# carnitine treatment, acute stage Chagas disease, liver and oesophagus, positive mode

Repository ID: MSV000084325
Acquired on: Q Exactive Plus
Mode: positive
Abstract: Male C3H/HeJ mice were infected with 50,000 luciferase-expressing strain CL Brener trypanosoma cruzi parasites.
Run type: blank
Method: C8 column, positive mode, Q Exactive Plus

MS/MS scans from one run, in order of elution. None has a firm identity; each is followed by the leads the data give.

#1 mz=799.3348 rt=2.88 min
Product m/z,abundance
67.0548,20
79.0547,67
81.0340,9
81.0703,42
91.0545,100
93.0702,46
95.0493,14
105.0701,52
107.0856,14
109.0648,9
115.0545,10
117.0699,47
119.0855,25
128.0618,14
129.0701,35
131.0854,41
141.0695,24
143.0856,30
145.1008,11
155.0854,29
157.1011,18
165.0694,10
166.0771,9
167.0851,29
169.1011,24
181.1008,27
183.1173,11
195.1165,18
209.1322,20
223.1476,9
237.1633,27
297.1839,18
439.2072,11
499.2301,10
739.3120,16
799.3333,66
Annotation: Losses from the precursor: C2H4O2 to 739.3120. Small ions: 169.1011 C13H13+, 157.1011 C12H13+, 155.0854 C12H11+, 145.1008 C11H13+, 143.0856 C11H11+, 141.0695 C11H9+, 131.0854 C10H11+, 129.0701 C10H9+, 119.0855 C9H11+, 117.0699 C9H9+, 115.0545 C9H7+, 107.0856 C8H11+, 105.0701 C8H9+, 95.0493 C6H7O+, 93.0702 C7H9+, 91.0545 C7H7+, 81.0703 C6H9+, 81.0340 C5H5O+, 79.0547 C6H7+, 67.0548 C5H7+. Commonly read as 91.0545 (benzyl or tropylium), though other structures fit. No formula scored well. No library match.

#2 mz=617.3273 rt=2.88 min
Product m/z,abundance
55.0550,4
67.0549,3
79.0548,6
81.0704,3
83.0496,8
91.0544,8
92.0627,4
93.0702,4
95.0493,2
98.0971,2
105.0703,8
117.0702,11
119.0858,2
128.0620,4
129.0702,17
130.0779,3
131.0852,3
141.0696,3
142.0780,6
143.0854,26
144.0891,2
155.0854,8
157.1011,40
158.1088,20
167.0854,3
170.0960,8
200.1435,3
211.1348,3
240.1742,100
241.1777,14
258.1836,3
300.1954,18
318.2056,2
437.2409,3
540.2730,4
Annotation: Small ions: 170.0960 C12H12N+, 157.1011 C12H13+, 155.0854 C12H11+, 143.0854 C11H11+, 129.0702 C10H9+, 117.0702 C9H9+, 105.0703 C8H9+, 91.0544 C7H7+, 83.0496 C5H7O+, 79.0548 C6H7+. Formula candidates: C29H49N2O12+ (92% of fragment height). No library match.

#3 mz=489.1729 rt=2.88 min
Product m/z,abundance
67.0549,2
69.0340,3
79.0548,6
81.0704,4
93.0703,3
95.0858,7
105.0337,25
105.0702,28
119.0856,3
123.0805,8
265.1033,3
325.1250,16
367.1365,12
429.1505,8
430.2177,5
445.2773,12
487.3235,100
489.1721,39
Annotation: Best ion formula, uncertain: C23H30NaO10+.
